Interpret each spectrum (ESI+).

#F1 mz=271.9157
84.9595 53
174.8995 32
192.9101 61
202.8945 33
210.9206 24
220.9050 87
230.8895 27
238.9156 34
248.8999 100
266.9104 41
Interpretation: Likely inorganic or metal-containing ion. (p = 0.80). RT = 4.0 min

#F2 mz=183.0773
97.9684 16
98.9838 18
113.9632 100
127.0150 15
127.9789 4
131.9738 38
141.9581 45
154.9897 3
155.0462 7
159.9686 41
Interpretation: Best ion formula, uncertain: C6H16O4P+. Some main peaks are unassigned, so the spectrum may be mixed. RT = 4.0 min

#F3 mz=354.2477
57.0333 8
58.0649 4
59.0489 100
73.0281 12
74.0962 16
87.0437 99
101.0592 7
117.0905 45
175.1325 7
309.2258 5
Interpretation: Best ion formula, uncertain: C16H36NO7+. (p = 0.83). RT = 4.0 min.
Peak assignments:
57.0333 C3H5O+
59.0489 C3H7O+
73.0281 C3H5O2+
87.0437 C4H7O2+
101.0592 C5H9O2+
117.0905 C6H13O2+
175.1325 C9H19O3+ (C7H17NO4 lost)
309.2258 C15H33O6+ (CH3NO lost)

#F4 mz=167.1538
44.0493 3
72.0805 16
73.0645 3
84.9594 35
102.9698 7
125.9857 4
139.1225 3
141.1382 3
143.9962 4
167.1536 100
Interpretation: Composition C10H19N2+; not identified further. This scan alone may not settle the call. RT = 4.0 min

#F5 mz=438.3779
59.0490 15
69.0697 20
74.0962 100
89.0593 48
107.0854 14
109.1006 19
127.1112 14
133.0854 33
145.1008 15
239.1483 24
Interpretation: Fragments with one fitting formula: 145.1008 C11H13+, 133.0854 C6H13O3+, 127.1112 C8H15O+, 109.1006 C8H13+, 107.0854 C8H11+, 89.0593 C4H9O2+, 74.0962 C4H12N+, 69.0697 C5H9+, 59.0490 C3H7O+. RT = 4.0 min

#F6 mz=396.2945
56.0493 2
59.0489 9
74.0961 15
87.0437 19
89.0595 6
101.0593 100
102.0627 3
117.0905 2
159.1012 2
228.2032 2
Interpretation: Ion C19H42NO7+, likely [M+NH4]+ of C19H38O7; structure open. (p = 0.82). RT = 4.0 min.
Peak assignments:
59.0489 C3H7O+
87.0437 C4H7O2+
89.0595 C4H9O2+
101.0593 C5H9O2+

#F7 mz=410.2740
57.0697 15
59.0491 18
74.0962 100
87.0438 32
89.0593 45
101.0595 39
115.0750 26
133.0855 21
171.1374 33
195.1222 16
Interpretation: Ranked ion formulas (unconfirmed): C19H40NO8+ (80% of fragment height). Fragments with one fitting formula: 171.1374 C10H19O2+, 133.0855 C6H13O3+, 115.0750 C6H11O2+, 101.0595 C5H9O2+, 89.0593 C4H9O2+, 87.0438 C4H7O2+, 74.0962 C4H12N+, 59.0491 C3H7O+, 57.0697 C4H9+. RT = 4.0 min

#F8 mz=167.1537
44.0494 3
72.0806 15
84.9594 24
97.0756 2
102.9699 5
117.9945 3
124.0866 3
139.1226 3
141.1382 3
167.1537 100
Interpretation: Composition C10H19N2+; not identified further. This scan alone may not settle the call. RT = 4.0 min

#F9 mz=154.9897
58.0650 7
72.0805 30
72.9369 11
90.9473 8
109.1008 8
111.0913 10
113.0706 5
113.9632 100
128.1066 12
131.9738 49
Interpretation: Likely iron adduct ion: FeC4H7N2O+. This scan alone may not settle the call. (p = 0.94). RT = 4.0 min

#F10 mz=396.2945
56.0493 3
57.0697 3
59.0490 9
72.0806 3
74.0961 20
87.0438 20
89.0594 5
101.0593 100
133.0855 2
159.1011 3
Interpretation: Ion C19H42NO7+, likely [M+NH4]+ of C19H38O7; structure open. (p = 0.82). RT = 4.0 min.
Peak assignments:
59.0490 C3H7O+
87.0438 C4H7O2+
89.0594 C4H9O2+
101.0593 C5H9O2+

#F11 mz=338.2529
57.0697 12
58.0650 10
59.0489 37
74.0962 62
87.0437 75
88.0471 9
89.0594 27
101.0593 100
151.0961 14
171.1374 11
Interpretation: Best ion formula, uncertain: C16H36NO6+. This scan alone may not settle the call. (p = 0.81). RT = 4.0 min.
Peak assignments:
57.0697 C4H9+
59.0489 C3H7O+
87.0437 C4H7O2+
89.0594 C4H9O2+
101.0593 C5H9O2+
151.0961 C6H15O4+ (C10H21NO2 lost)
171.1374 C10H19O2+ (C6H17NO4 lost)

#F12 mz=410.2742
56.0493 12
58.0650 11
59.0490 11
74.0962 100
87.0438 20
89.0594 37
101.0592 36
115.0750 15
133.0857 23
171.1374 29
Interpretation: Ranked ion formulas (unconfirmed): C19H40NO8+ (79% of fragment height). Fragments with one fitting formula: 171.1374 C10H19O2+, 133.0857 C6H13O3+, 115.0750 C6H11O2+, 101.0592 C5H9O2+, 89.0594 C4H9O2+, 87.0438 C4H7O2+, 74.0962 C4H12N+, 59.0490 C3H7O+, 58.0650 C3H8N+, 56.0493 C3H6N+. RT = 4.0 min

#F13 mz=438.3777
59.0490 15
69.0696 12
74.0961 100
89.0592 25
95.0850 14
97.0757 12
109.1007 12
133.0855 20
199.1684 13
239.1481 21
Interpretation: Best ion formula, uncertain: C23H52NO6+. The call may need more than this one scan. (p = 0.52). RT = 4.0 min.
Peak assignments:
59.0490 C3H7O+
69.0696 C5H9+
95.0850 C7H11+
109.1007 C8H13+
199.1684 C12H23O2+
239.1481 C10H23O6+ (C13H29N lost)

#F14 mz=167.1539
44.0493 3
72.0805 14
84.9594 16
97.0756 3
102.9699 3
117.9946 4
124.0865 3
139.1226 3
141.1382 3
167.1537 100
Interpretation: Composition C10H19N2+; not identified further. This scan alone may not settle the call. (p = 0.93). RT = 4.0 min.
Peak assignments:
44.0493 C2H6N+ (C8H13N lost)
72.0805 C4H10N+ (C6H9N lost)
97.0756 C5H9N2+ (C5H10 lost)
139.1226 C8H15N2+ (C2H4 lost)
141.1382 C8H17N2+ (C2H2 lost)
167.1537 C10H19N2+ (precursor)

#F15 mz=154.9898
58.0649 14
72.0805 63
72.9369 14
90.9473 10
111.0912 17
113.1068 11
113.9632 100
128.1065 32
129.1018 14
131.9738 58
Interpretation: Likely iron adduct ion: FeC4H7N2O+. This scan alone may not settle the call. (p = 0.94). RT = 4.0 min

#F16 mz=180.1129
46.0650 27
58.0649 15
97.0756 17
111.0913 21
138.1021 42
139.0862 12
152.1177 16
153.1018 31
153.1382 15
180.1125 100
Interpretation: Best ion formula, uncertain: C9H14N3O+. Possibly formed in the source. (p = 0.80). RT = 4.0 min.
Peak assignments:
46.0650 C2H8N+ (C7H6N2O lost)
58.0649 C3H8N+ (C6H6N2O lost)
97.0756 C5H9N2+ (C4H5NO lost)
111.0913 C6H11N2+ (C3H3NO lost)
138.1021 C7H12N3+ (C2H2O lost)
139.0862 C7H11N2O+ (C2H3N lost)
152.1177 C8H14N3+ (CO lost)
153.1018 C8H13N2O+ (HCN lost)
180.1125 C9H14N3O+ (precursor)

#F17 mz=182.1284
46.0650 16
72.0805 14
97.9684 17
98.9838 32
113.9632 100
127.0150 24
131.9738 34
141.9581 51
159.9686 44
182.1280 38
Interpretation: Composition C9H16N3O+; not identified further. This scan alone may not settle the call. Some main peaks are unassigned, so the spectrum may be mixed. RT = 4.0 min

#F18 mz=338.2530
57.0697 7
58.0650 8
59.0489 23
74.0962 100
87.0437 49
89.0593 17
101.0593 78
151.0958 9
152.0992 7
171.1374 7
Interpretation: Best ion formula, uncertain: C16H36NO6+. This scan alone may not settle the call. (p = 0.66). RT = 4.0 min.
Peak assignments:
57.0697 C4H9+
59.0489 C3H7O+
87.0437 C4H7O2+
89.0593 C4H9O2+
101.0593 C5H9O2+
151.0958 C6H15O4+ (C10H21NO2 lost)
171.1374 C10H19O2+ (C6H17NO4 lost)

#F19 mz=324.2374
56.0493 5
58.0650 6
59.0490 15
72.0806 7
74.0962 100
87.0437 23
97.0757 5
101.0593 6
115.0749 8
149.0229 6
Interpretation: Best ion formula, uncertain: C15H34NO6+. This scan alone may not settle the call. (p = 0.87). RT = 4.0 min.
Peak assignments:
59.0490 C3H7O+
87.0437 C4H7O2+
101.0593 C5H9O2+
115.0749 C6H11O2+

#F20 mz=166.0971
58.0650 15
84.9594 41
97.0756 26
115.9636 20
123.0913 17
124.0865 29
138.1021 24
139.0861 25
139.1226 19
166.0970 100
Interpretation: Composition C8H12N3O+; not identified further. This scan alone may not settle the call. (p = 0.94). RT = 4.0 min.
Peak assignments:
58.0650 C3H8N+ (C5H4N2O lost)
97.0756 C5H9N2+ (C3H3NO lost)
123.0913 C7H11N2+ (HNCO lost)
124.0865 C6H10N3+ (C2H2O lost)
138.1021 C7H12N3+ (CO lost)
139.0861 C7H11N2O+ (HCN lost)
166.0970 C8H12N3O+ (precursor)

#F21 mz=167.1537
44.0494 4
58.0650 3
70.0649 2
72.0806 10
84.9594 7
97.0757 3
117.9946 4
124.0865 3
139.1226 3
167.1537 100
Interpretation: Composition C10H19N2+; not identified further. This scan alone may not settle the call. (p = 0.93). RT = 4.0 min.
Peak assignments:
44.0494 C2H6N+ (C8H13N lost)
58.0650 C3H8N+ (C7H11N lost)
70.0649 C4H8N+ (C6H11N lost)
72.0806 C4H10N+ (C6H9N lost)
97.0757 C5H9N2+ (C5H10 lost)
139.1226 C8H15N2+ (C2H4 lost)
167.1537 C10H19N2+ (precursor)

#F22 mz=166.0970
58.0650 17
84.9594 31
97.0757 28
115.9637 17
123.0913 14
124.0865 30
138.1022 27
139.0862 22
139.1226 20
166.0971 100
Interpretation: Best ion formula, uncertain: C8H12N3O+. (p = 0.59). RT = 4.0 min.
Peak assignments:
58.0650 C3H8N+ (C5H4N2O lost)
97.0757 C5H9N2+ (C3H3NO lost)
123.0913 C7H11N2+ (HNCO lost)
124.0865 C6H10N3+ (C2H2O lost)
138.1022 C7H12N3+ (CO lost)
139.0862 C7H11N2O+ (HCN lost)
166.0971 C8H12N3O+ (precursor)

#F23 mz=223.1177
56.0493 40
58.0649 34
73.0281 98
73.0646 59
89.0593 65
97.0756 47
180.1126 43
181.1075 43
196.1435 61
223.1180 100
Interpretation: Ion C10H15N4O2+, likely [M+H]+ of C10H14N4O2; structure open. This scan alone may not settle the call. (p = 0.79). RT = 4.0 min.
Peak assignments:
56.0493 C3H6N+ (C7H9N3O2 lost)
58.0649 C3H8N+ (C7H7N3O2 lost)
73.0281 C3H5O2+ (C7H10N4 lost)
73.0646 C4H9O+ (C6H6N4O lost)
97.0756 C5H9N2+ (C5H6N2O2 lost)
180.1126 C9H14N3O+ (HNCO lost)
181.1075 C8H13N4O+ (C2H2O lost)
223.1180 C10H15N4O2+ (precursor)

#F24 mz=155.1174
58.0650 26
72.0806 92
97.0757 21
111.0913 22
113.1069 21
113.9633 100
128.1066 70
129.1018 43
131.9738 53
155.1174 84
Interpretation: Composition C8H15N2O+; not identified further. (p = 0.98). RT = 4.0 min.
Peak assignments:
58.0650 C3H8N+ (C5H7NO lost)
72.0806 C4H10N+ (C4H5NO lost)
97.0757 C5H9N2+ (C3H6O lost)
111.0913 C6H11N2+ (C2H4O lost)
113.1069 C6H13N2+ (C2H2O lost)
128.1066 C7H14NO+ (HCN lost)
129.1018 C6H13N2O+ (C2H2 lost)
155.1174 C8H15N2O+ (precursor)

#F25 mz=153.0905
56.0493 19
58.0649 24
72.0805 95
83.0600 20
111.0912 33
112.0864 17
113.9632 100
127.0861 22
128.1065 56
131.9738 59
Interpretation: Fragments with one fitting formula: 112.0864 C5H10N3+, 111.0912 C6H11N2+, 83.0600 C4H7N2+, 72.0805 C4H10N+, 58.0649 C3H8N+. RT = 4.0 min

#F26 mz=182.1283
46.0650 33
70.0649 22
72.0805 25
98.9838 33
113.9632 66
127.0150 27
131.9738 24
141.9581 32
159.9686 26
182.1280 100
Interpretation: Ion C9H16N3O+, likely [M+H]+ of C9H15N3O; structure open. This scan alone may not settle the call. (p = 0.73). RT = 4.0 min.
Peak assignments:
46.0650 C2H8N+ (C7H8N2O lost)
70.0649 C4H8N+ (C5H8N2O lost)
72.0805 C4H10N+ (C5H6N2O lost)
182.1280 C9H16N3O+ (precursor)

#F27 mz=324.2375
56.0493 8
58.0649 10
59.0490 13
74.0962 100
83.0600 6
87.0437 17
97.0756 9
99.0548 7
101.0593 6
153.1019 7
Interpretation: Best ion formula, uncertain: C15H34NO6+. This scan alone may not settle the call. (p = 0.84). RT = 4.0 min.
Peak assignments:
59.0490 C3H7O+
87.0437 C4H7O2+
101.0593 C5H9O2+

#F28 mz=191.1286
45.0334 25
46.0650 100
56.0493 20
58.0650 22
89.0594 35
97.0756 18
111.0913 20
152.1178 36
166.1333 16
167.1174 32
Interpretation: Best ion formula, uncertain: C10H15N4+. This scan alone may not settle the call. (p = 0.71). RT = 4.0 min.
Peak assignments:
46.0650 C2H8N+ (C8H7N3 lost)
56.0493 C3H6N+ (C7H9N3 lost)
58.0650 C3H8N+ (C7H7N3 lost)
97.0756 C5H9N2+ (C5H6N2 lost)
111.0913 C6H11N2+ (C4H4N2 lost)
152.1178 C8H14N3+ (C2HN lost)

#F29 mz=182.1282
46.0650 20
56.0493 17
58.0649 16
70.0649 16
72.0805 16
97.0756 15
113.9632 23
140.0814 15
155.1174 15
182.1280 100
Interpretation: Composition C9H16N3O+; not identified further. (p = 0.97). RT = 4.0 min.
Peak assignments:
46.0650 C2H8N+ (C7H8N2O lost)
56.0493 C3H6N+ (C6H10N2O lost)
58.0649 C3H8N+ (C6H8N2O lost)
70.0649 C4H8N+ (C5H8N2O lost)
72.0805 C4H10N+ (C5H6N2O lost)
97.0756 C5H9N2+ (C4H7NO lost)
140.0814 C6H10N3O+ (C3H6 lost)
155.1174 C8H15N2O+ (HCN lost)
182.1280 C9H16N3O+ (precursor)

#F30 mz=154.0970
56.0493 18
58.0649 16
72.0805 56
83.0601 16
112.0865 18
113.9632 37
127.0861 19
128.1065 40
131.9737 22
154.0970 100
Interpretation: Ion C7H12N3O+, likely [M+H]+ of C7H11N3O; structure open. (p = 0.78). RT = 4.0 min.
Peak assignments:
56.0493 C3H6N+ (C4H6N2O lost)
58.0649 C3H8N+ (C4H4N2O lost)
72.0805 C4H10N+ (C3H2N2O lost)
83.0601 C4H7N2+ (C3H5NO lost)
112.0865 C5H10N3+ (C2H2O lost)
127.0861 C6H11N2O+ (HCN lost)
154.0970 C7H12N3O+ (precursor)

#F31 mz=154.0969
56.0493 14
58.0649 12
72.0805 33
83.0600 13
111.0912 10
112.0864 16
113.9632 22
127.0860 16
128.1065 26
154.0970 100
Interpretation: Ion C7H12N3O+, likely [M+H]+ of C7H11N3O; structure open. (p = 0.78). RT = 4.0 min.
Peak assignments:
56.0493 C3H6N+ (C4H6N2O lost)
58.0649 C3H8N+ (C4H4N2O lost)
72.0805 C4H10N+ (C3H2N2O lost)
83.0600 C4H7N2+ (C3H5NO lost)
111.0912 C6H11N2+ (HNCO lost)
112.0864 C5H10N3+ (C2H2O lost)
127.0860 C6H11N2O+ (HCN lost)
154.0970 C7H12N3O+ (precursor)

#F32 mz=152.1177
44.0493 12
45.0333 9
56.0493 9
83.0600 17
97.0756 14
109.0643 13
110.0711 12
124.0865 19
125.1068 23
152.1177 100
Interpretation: Ion C8H14N3+, likely [M+H]+ of C8H13N3; structure open. (p = 0.78). RT = 4.1 min.
Peak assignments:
44.0493 C2H6N+ (C6H8N2 lost)
56.0493 C3H6N+ (C5H8N2 lost)
83.0600 C4H7N2+ (C4H7N lost)
97.0756 C5H9N2+ (C3H5N lost)
110.0711 C5H8N3+ (C3H6 lost)
124.0865 C6H10N3+ (C2H4 lost)
125.1068 C7H13N2+ (HCN lost)
152.1177 C8H14N3+ (precursor)

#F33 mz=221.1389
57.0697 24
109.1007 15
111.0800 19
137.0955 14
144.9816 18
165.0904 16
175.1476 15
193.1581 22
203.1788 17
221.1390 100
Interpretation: Ion C11H17N4O+, likely [M+H]+ of C11H16N4O; structure open. This scan alone may not settle the call. (p = 0.73). RT = 4.1 min.
Peak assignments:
57.0697 C4H9+ (C7H8N4O lost)
109.1007 C8H13+ (C3H4N4O lost)
111.0800 C7H11O+ (C4H6N4 lost)
137.0955 C9H13O+ (C2H4N4 lost)
221.1390 C11H17N4O+ (precursor)

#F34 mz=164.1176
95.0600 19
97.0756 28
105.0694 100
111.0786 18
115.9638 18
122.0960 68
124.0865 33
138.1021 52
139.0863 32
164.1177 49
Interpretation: Best ion formula, uncertain: C9H14N3+. (p = 0.57). RT = 4.1 min.
Peak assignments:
95.0600 C5H7N2+ (C4H7N lost)
97.0756 C5H9N2+ (C4H5N lost)
105.0694 C8H9+ (CH5N3 lost)
122.0960 C8H12N+ (CH2N2 lost)
124.0865 C6H10N3+ (C3H4 lost)
138.1021 C7H12N3+ (C2H2 lost)
164.1177 C9H14N3+ (precursor)

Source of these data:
Sample origin: Archangium primigenium
Acquired on: Orbitrap Fusion
Method: Orbitrap Fusion
Project: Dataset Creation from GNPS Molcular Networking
